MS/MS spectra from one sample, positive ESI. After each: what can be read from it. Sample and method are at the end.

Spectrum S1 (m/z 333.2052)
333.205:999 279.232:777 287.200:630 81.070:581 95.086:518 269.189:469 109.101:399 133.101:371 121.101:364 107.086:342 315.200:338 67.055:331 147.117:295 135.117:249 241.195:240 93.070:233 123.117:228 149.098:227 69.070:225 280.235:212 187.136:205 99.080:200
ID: Likely formula C20H28O4 ([M+H]+, ion C20H29O4+). Estimated probability 0.85. Retention time: 273 s.
Fragment ions: 333.205 precursor | 287.200 C19H27O2+ | 269.189 C19H25O+ | 241.195 C18H25+ | 147.117 C11H15+ | 135.117 C10H15+ | 133.101 C10H13+ | 123.117 C9H15+ | 121.101 C9H13+ | 109.101 C8H13+ | 107.086 C8H11+ | 99.080 C6H11O+ | 95.086 C7H11+ | 93.070 C7H9+ | 81.070 C6H9+ | 69.070 C5H9+ | 67.055 C5H7+

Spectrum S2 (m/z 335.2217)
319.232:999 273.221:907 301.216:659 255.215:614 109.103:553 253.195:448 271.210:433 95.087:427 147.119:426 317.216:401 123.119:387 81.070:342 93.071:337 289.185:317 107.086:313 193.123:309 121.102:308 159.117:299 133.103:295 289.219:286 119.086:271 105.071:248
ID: By mass alone: 159.117 C12H15+, 121.102 C9H13+, 119.086 C9H11+, 107.086 C8H11+, 95.087 C7H11+, 93.071 C7H9+, 81.070 C6H9+. Retention time: 268 s.

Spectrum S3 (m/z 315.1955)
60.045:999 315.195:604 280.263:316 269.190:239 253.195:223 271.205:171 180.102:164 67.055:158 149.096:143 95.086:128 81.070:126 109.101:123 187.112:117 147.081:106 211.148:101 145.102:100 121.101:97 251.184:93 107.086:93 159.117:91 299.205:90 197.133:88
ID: Tentative composition C18H28NaO3+. Retention time: 272 s.

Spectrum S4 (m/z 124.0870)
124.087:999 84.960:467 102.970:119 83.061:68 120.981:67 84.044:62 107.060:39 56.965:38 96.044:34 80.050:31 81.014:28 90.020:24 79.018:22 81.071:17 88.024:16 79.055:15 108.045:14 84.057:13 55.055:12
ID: Tentative composition C6H10N3+. The call may need more than this one scan. Retention time: 278 s.

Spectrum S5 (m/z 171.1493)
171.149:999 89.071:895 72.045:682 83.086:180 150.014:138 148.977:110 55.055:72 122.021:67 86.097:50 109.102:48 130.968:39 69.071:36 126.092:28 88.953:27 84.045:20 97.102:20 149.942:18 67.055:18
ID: [M+H]+ of C9H18N2O; best candidate, uncertain: 3-Cyclohexyl-1,1-dimethylurea, CN(C)C(=O)NC1CCCCC1. Estimated probability 0.62. Retention time: 277 s.
Fragment ions: 171.149 precursor | 109.102 C8H13+ | 89.071 C3H9N2O+ | 86.097 C5H12N+ | 83.086 C6H11+ | 72.045 C3H6NO+ | 69.071 C5H9+ | 55.055 C4H7+
Possible structures for C9H18N2O [M+H]+ (probability): 3-Cyclohexyl-1,1-dimethylurea, CN(C)C(=O)NC1CCCCC1 (0.62) | none of these (0.38)

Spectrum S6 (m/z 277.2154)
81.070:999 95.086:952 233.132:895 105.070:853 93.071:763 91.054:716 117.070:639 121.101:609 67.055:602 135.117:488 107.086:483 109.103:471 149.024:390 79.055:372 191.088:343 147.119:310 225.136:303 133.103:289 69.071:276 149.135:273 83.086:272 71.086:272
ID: By mass alone: 135.117 C10H15+, 121.101 C9H13+, 117.070 C9H9+, 107.086 C8H11+, 105.070 C8H9+, 95.086 C7H11+, 93.071 C7H9+, 91.054 C7H7+, 83.086 C6H11+, 81.070 C6H9+, 79.055 C6H7+, 71.086 C5H11+, 69.071 C5H9+, 67.055 C5H7+. Commonly read as 91.054 (benzyl or tropylium), though other structures fit. Retention time: 284 s.

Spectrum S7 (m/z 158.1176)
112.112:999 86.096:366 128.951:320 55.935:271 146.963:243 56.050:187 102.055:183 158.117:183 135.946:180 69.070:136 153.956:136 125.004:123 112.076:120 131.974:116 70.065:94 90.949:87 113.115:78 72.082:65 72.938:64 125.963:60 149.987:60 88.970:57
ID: Likely formula C8H15NO2 ([M+H]+, ion C8H16NO2+). Estimated probability 0.86. Retention time: 283 s.
Fragment ions: 158.117 precursor | 112.112 C7H14N+ | 112.076 C6H10NO+ | 102.055 C4H8NO2+ | 86.096 C5H12N+ | 72.082 C4H10N+ | 70.065 C4H8N+ | 69.070 C5H9+ | 56.050 C3H6N+

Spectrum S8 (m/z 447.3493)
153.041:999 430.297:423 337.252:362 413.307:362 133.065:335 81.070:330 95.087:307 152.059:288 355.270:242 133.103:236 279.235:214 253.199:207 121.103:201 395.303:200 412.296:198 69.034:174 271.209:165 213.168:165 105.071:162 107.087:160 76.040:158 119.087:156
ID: Tentative composition C28H47O4+. A better scan would help confirm this. Some main peaks are unassigned, so the spectrum may be mixed. Retention time: 273 s.

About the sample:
Organism or sample type: Mus musculus
Instrument: Q-Exactive
Preparation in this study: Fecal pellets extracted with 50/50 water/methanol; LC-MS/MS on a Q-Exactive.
Sample: medium: high-fat diet; treatment: room air control; time: collection 16; dose: 8 weeks; extract: 50/50 water/methanol; material: feces; setting: On counter; latitude and longitude as deposited: 32.84 N, 117.26 W; genotype: LDLR knockout; cage: 3
Data set: Mouse Fecal Metabolites
Repository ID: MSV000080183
